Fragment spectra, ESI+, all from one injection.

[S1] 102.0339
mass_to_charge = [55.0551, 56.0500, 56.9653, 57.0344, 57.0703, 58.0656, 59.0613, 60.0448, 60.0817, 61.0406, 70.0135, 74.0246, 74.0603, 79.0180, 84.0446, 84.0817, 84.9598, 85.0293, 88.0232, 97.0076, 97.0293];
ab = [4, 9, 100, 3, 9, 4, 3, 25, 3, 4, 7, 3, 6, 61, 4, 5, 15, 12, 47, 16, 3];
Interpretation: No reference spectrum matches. No formula scored well. By mass alone: 85.0293 C4H5O2+. tR 1.0 min.

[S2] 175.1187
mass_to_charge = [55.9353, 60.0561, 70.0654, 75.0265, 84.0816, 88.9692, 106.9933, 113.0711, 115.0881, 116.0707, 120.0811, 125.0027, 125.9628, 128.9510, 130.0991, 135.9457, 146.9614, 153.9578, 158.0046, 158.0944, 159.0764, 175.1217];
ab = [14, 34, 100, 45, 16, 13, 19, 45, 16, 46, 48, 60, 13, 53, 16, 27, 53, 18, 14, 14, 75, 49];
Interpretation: The ion is C6H15N4O2+. This scan alone may not settle the call. Some main peaks are unassigned, so the spectrum may be mixed. tR 1.1 min.

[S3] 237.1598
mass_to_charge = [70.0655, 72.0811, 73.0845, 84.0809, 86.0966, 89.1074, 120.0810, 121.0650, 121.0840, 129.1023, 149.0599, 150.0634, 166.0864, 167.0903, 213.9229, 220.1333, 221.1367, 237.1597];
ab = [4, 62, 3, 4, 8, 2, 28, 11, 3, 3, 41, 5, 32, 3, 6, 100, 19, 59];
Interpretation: [M+H]+ of C13H20N2O2; best candidate, uncertain: N-(4-aminobutyl)-3-(4-hydroxyphenyl)propanimidic acid, NCCCCNC(=O)CCc1ccc(O)cc1. Confidence 0.61. tR 1.1 min.
Chance of each structure for C13H20N2O2 [M+H]+: N-(4-aminobutyl)-3-(4-hydroxyphenyl)propanimidic acid, NCCCCNC(=O)CCc1ccc(O)cc1: 0.61; N-(4-aminobutyl)-3-(2-hydroxyphenyl)propanamide, NCCCCNC(=O)CCc1ccccc1O: 0.05; none of these: 0.34
Assigned peaks: 237.1597: C13H21N2O2+ precursor; 220.1333: C13H18NO2+ (NH3 lost); 166.0864: C9H12NO2+ (C4H9N lost); 149.0599: C9H9O2+ (C4H12N2 lost); 121.0650: C8H9O+; 120.0810: C8H10N+; 86.0966: C5H12N+; 84.0809: C5H10N+; 72.0811: C4H10N+

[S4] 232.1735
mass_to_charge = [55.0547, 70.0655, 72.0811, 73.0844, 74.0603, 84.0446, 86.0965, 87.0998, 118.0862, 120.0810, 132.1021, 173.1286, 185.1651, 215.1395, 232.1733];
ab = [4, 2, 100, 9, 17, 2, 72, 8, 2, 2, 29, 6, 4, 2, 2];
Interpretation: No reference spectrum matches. Formula candidates: C12H26NOS+, score 0.50. The first would be C12H25NOS as [M+H]+. Under C12H26NOS+: main product ions: 86.0965 C5H12N+, 74.0603 C3H8NO+, 72.0811 C4H10N+, 55.0547 C4H7+. tR 1.1 min.

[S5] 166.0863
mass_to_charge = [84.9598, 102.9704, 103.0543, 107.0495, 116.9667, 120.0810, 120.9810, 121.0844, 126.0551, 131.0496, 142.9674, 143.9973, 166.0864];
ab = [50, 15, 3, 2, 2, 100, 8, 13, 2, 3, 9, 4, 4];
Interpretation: [M+H]+ of C9H11NO2, probably Phenylalanine, NC(Cc1ccccc1)C(=O)O. Confidence 0.82. tR 1.1 min.
Chance of each structure for C9H11NO2 [M+H]+: Phenylalanine, NC(Cc1ccccc1)C(=O)O: 0.82; none of these: 0.18
Assigned peaks: 166.0864: C9H12NO2+ precursor; 120.0810: C8H10N+ phenylalanine immonium

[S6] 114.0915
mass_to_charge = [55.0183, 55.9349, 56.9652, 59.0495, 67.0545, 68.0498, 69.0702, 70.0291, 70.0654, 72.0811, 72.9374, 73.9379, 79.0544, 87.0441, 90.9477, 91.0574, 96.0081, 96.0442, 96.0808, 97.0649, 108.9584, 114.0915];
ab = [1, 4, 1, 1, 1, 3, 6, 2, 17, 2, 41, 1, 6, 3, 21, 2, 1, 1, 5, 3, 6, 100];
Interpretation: The ion is C6H12NO+. tR 1.1 min.

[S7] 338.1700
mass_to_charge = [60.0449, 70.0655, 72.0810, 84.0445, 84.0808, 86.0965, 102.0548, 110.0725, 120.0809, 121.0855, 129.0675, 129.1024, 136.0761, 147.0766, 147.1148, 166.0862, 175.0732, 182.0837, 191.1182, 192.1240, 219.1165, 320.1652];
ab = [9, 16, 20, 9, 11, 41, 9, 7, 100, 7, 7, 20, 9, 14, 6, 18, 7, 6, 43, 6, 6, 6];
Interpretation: [M+H]+ of C16H23N3O5; a weak lead is Thr-Ala-Phe, CC(NC(=O)C(N)C(C)O)C(=O)NC(Cc1ccccc1)C(=O)O or something close to it. Confidence 0.51. tR 1.1 min.
Assigned peaks: 191.1182: C11H15N2O+; 166.0862: C9H12NO2+; 147.0766: C5H11N2O3+; 136.0761: C8H10NO+; 129.1024: C6H13N2O+; 120.0809: C8H10N+; 102.0548: C4H8NO2+; 86.0965: C5H12N+; 84.0808: C5H10N+; 84.0445: C4H6NO+; 72.0810: C4H10N+; 70.0655: C4H8N+; 60.0449: C2H6NO+

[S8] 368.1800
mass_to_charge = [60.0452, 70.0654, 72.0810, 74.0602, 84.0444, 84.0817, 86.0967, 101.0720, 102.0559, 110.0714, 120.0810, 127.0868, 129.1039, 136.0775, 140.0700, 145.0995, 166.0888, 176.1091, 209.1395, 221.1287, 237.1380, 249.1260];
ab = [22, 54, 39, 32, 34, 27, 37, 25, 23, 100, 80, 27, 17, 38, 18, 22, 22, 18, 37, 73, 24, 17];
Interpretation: Ion C15H27N3NaO6+, likely [M+Na]+ of C15H27N3O6; structure open. This ion alone may not settle the call. Confidence 0.80. tR 1.2 min.
Assigned peaks: 221.1287: C12H17N2O2+; 209.1395: C9H21O5+; 140.0700: C7H10NO2+; 127.0868: C6H11N2O+; 120.0810: C8H10N+; 110.0714: C5H8N3+; 102.0559: C4H8NO2+; 101.0720: C4H9N2O+; 86.0967: C5H12N+; 84.0817: C5H10N+; 84.0444: C4H6NO+; 74.0602: C3H8NO+; 72.0810: C4H10N+; 70.0654: C4H8N+; 60.0452: C2H6NO+

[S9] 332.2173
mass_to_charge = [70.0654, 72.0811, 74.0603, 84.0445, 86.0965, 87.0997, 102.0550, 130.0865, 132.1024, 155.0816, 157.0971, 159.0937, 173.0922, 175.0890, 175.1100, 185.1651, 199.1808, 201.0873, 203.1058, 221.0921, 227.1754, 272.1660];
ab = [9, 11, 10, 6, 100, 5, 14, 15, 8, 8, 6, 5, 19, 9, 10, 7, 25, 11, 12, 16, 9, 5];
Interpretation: [M+H]+ of C15H29N3O5; a weak lead is Leu-Ser-Ile, CCC(C)C(NC(=O)C(CO)NC(=O)C(N)CC(C)C)C(=O)O or something close to it. Confidence 0.52. tR 1.2 min.
Assigned peaks: 227.1754: C12H23N2O2+; 203.1058: C13H15O2+; 201.0873: C8H13N2O4+; 199.1808: C11H23N2O+; 185.1651: C10H21N2O+; 173.0922: C7H13N2O3+; 157.0971: C7H13N2O2+; 155.0816: C7H11N2O2+; 132.1024: C6H14NO2+; 130.0865: C6H12NO2+; 102.0550: C4H8NO2+; 86.0965: C5H12N+; 84.0445: C4H6NO+; 74.0603: C3H8NO+; 72.0811: C4H10N+; 70.0654: C4H8N+

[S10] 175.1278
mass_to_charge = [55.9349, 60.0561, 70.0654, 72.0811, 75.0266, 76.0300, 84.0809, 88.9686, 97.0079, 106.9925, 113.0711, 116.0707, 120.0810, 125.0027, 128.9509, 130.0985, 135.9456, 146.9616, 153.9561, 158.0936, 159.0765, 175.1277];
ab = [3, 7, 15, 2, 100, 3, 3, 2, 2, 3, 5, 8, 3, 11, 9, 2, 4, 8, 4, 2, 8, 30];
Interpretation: Best ion formula, uncertain: C8H19N2S+. Confidence 0.72. tR 1.2 min.
Assigned peaks: 175.1277: C8H19N2S+ precursor; 75.0266: C3H7S+; 70.0654: C4H8N+

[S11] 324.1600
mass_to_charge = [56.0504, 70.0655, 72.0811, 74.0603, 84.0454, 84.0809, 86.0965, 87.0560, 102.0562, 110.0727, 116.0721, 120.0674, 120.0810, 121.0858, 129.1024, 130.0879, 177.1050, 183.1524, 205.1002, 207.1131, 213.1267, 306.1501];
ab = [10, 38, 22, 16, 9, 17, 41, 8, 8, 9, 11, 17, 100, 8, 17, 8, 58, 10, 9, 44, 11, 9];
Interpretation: Best ion formula, uncertain: C12H26N3O5S+. This ion alone may not settle the call. Confidence 0.73. tR 1.2 min.
Assigned peaks: 306.1501: C12H24N3O4S+ (H2O lost); 207.1131: C11H15N2O2+; 205.1002: C8H17N2O2S+; 177.1050: C7H17N2OS+; 129.1024: C6H13N2O+; 120.0810: C8H10N+; 102.0562: C4H8NO2+; 87.0560: C3H7N2O+; 86.0965: C5H12N+; 84.0809: C5H10N+; 84.0454: C4H6NO+; 74.0603: C3H8NO+; 72.0811: C4H10N+; 70.0655: C4H8N+; 56.0504: C3H6N+

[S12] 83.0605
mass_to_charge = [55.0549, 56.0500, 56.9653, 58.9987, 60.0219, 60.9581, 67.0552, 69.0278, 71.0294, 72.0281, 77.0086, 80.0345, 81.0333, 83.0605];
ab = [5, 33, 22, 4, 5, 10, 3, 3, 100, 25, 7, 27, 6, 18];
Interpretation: Best ion formula, uncertain: C4H7N2+. This scan alone may not settle the call. Some main peaks are unassigned, so the spectrum may be mixed. tR 1.2 min.

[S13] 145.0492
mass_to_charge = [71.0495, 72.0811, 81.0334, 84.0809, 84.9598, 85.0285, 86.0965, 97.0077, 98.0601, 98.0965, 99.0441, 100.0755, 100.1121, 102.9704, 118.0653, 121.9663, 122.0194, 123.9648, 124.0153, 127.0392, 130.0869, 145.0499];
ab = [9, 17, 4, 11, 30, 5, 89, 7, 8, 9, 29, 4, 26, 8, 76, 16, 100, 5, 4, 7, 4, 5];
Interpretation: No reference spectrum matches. No formula scored well. Losses from the precursor: CH2O2 to 99.0441. By mass alone: 85.0285 C4H5O2+. tR 1.2 min.

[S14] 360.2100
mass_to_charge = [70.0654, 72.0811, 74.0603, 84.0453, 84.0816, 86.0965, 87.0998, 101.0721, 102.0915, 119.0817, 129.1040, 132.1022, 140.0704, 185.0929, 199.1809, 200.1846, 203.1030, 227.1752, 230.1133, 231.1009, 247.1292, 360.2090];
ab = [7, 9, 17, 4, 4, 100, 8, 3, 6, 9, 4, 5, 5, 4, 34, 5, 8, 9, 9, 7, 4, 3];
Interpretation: [M+H]+ of C16H29N3O6; a weak lead is Leu-Asp-Ile, CCC(C)C(NC(=O)C(CC(=O)O)NC(=O)C(N)CC(C)C)C(=O)O or something close to it. Confidence 0.51. tR 1.2 min.
Assigned peaks: 360.2090: C16H30N3O6+ precursor; 247.1292: C10H19N2O5+; 231.1009: C14H15O3+; 230.1133: C9H16N3O4+; 227.1752: C12H23N2O2+; 203.1030: C8H15N2O4+; 199.1809: C11H23N2O+; 185.0929: C8H13N2O3+; 140.0704: C7H10NO2+; 132.1022: C6H14NO2+; 119.0817: C4H11N2O2+; 102.0915: C5H12NO+; 86.0965: C5H12N+; 84.0453: C4H6NO+; 74.0603: C3H8NO+; 72.0811: C4H10N+; 70.0654: C4H8N+

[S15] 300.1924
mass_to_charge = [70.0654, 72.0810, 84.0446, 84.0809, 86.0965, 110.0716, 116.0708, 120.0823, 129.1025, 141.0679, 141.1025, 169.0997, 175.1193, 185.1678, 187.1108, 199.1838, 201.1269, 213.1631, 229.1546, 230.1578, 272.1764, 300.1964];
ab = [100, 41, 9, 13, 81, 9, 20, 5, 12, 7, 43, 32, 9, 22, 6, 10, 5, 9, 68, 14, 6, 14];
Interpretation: [M+H]+ of C14H25N3O4; a weak lead is Ala-Pro-Ile, CCC(C)C(NC(=O)C1CCCN1C(=O)C(C)N)C(=O)O or something close to it. Class: Carboxylic acids and derivatives. Confidence 0.51. tR 1.2 min.
Chance of each structure for C14H25N3O4 [M+H]+: Ala-Pro-Ile, CCC(C)C(NC(=O)C1CCCN1C(=O)C(C)N)C(=O)O: 0.11; Ala-Pro-Leu, CC(C)CC(NC(=O)C1CCCN1C(=O)C(C)N)C(=O)O: 0.05; none of these: 0.84
Assigned peaks: 229.1546: C11H21N2O3+ (C3H5NO lost); 187.1108: C13H15O+; 141.1025: C7H13N2O+; 129.1025: C6H13N2O+; 116.0708: C5H10NO2+; 110.0716: C5H8N3+; 86.0965: C5H12N+; 84.0809: C5H10N+; 84.0446: C4H6NO+; 72.0810: C4H10N+; 70.0654: C4H8N+

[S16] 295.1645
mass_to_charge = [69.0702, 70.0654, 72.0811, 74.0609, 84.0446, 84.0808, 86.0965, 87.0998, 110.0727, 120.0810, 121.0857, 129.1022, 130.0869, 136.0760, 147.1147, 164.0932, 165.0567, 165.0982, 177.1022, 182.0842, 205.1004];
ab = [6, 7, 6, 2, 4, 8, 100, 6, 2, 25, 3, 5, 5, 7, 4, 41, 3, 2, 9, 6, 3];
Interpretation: Likely H-Leu-Tyr-OH, CC(C)CC(N)C(=O)NC(Cc1ccc(O)cc1)C(=O)O or a close isomer (C15H22N2O4, [M+H]+). Confidence 0.86. tR 1.2 min.
Chance of each structure for C15H22N2O4 [M+H]+: Ile-Tyr, CCC(C)C(N)C(=O)NC(Cc1ccc(O)cc1)C(=O)O: 0.27; H-Leu-Tyr-OH, CC(C)CC(N)C(=O)NC(Cc1ccc(O)cc1)C(=O)O: 0.11; none of these: 0.62
Assigned peaks: 177.1022: C10H13N2O+; 164.0932: C6H14NO4+; 136.0760: C8H10NO+; 130.0869: C6H12NO2+; 129.1022: C6H13N2O+; 120.0810: C8H10N+; 86.0965: C5H12N+; 84.0808: C5H10N+; 72.0811: C4H10N+; 70.0654: C4H8N+; 69.0702: C5H9+

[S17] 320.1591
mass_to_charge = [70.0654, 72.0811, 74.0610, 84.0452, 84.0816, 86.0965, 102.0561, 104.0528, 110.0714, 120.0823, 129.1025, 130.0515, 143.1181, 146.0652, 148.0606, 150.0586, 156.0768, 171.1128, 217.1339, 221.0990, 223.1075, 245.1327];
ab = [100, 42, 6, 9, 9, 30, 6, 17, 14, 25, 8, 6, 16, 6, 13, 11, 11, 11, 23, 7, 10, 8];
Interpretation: Best ion formula, uncertain: C16H22N3O4+. This ion alone may not settle the call. Confidence 0.58. tR 1.2 min.
Assigned peaks: 223.1075: C11H15N2O3+ (C5H7NO lost); 217.1339: C13H17N2O+; 171.1128: C8H15N2O2+; 156.0768: C6H10N3O2+; 148.0606: C5H10NO4+; 143.1181: C7H15N2O+; 129.1025: C6H13N2O+; 110.0714: C5H8N3+; 102.0561: C4H8NO2+; 86.0965: C5H12N+; 84.0816: C5H10N+; 84.0452: C4H6NO+; 74.0610: C3H8NO+; 72.0811: C4H10N+; 70.0654: C4H8N+

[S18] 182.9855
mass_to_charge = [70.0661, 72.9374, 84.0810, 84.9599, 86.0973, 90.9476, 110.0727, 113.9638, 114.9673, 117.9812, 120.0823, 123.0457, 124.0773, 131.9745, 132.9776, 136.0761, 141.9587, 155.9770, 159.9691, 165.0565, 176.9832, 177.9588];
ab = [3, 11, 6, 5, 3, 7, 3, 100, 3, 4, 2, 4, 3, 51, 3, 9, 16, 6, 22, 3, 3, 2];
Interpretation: Likely inorganic or metal-containing ion. Confidence 0.80. tR 1.3 min.

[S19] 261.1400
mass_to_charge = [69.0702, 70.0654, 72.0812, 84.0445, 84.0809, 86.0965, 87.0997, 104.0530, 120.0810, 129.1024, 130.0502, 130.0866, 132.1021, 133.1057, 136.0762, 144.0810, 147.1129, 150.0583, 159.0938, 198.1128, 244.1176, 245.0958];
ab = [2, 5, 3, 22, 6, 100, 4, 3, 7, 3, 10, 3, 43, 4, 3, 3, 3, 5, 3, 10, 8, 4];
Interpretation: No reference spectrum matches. No formula scored well. By mass alone: 120.0810 C8H10N+, 86.0965 C5H12N+, 84.0809 C5H10N+, 84.0445 C4H6NO+, 70.0654 C4H8N+. Possible markers: 86.0965 (leucine or isoleucine immonium), 84.0445 (glutamate or glutamine fragment). tR 1.3 min.

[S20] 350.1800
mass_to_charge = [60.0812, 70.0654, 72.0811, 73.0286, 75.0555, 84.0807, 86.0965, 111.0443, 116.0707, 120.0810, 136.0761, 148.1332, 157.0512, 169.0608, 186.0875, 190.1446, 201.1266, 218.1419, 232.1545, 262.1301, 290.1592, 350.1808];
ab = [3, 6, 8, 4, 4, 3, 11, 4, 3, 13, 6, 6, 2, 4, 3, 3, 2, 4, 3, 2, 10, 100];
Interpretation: Best ion formula, uncertain: C15H28NO8+. Confidence 0.64. tR 1.3 min.
Assigned peaks: 350.1808: C15H28NO8+ precursor; 290.1592: C13H24NO6+ (C2H4O2 lost); 262.1301: C11H20NO6+ (C4H8O2 lost); 232.1545: C11H22NO4+; 201.1266: C14H17O+; 190.1446: C9H20NO3+; 148.1332: C7H18NO2+; 136.0761: C8H10NO+; 120.0810: C8H10N+; 116.0707: C5H10NO2+; 111.0443: C6H7O2+; 86.0965: C5H12N+; 84.0807: C5H10N+; 73.0286: C3H5O2+; 72.0811: C4H10N+; 70.0654: C4H8N+; 60.0812: C3H10N+

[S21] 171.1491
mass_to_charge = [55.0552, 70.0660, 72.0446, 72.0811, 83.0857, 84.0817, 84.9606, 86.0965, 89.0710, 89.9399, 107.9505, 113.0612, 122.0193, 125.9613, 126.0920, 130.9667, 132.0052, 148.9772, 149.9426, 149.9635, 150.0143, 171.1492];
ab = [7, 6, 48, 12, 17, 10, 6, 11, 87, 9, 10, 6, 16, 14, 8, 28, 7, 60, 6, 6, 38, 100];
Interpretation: [M+H]+ of C9H18N2O; a weak lead is 3-Cyclohexyl-1,1-dimethylurea, CN(C)C(=O)NC1CCCCC1 or something close to it. Confidence 0.61. tR 1.3 min.
Chance of each structure for C9H18N2O [M+H]+: 3-Cyclohexyl-1,1-dimethylurea, CN(C)C(=O)NC1CCCCC1: 0.33; none of these: 0.67
Assigned peaks: 171.1492: C9H19N2O+ precursor; 126.0920: C7H12NO+ (C2H7N lost); 89.0710: C3H9N2O+ (C6H10 lost); 86.0965: C5H12N+ (C4H7NO lost); 84.0817: C5H10N+ (C4H9NO lost); 83.0857: C6H11+ (C3H8N2O lost); 72.0811: C4H10N+ (C5H9NO lost); 72.0446: C3H6NO+ (C6H13N lost); 70.0660: C4H8N+; 55.0552: C4H7+

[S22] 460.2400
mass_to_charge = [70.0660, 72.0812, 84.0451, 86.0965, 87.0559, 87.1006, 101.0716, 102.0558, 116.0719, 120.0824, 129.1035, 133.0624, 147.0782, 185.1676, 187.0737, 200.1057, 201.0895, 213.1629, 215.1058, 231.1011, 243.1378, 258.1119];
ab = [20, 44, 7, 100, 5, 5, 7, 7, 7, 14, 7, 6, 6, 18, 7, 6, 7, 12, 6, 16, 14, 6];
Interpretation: Ion C19H34N5O8+, likely [M+H]+ of C19H33N5O8; structure open. Confidence 0.83. tR 1.3 min.
Assigned peaks: 243.1378: C16H19O2+; 231.1011: C14H15O3+; 215.1058: C14H15O2+; 213.1629: C16H21+; 129.1035: C6H13N2O+; 116.0719: C5H10NO2+; 102.0558: C4H8NO2+; 101.0716: C4H9N2O+; 87.0559: C3H7N2O+; 86.0965: C5H12N+; 84.0451: C4H6NO+; 72.0812: C4H10N+; 70.0660: C4H8N+

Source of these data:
Species: Mus musculus
Instrument: Q Exactive
Preparation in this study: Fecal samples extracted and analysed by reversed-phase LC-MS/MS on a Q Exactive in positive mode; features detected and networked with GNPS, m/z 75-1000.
Health: obstructive sleep apnea model
Material: feces
Genotype: Ldlr knockout
Treatment: intermittent hypoxia and hypercapnia
Method: RPLC positive mode Q Exactive
Medium: high-fat diet
Time: age 11.5 weeks
Project: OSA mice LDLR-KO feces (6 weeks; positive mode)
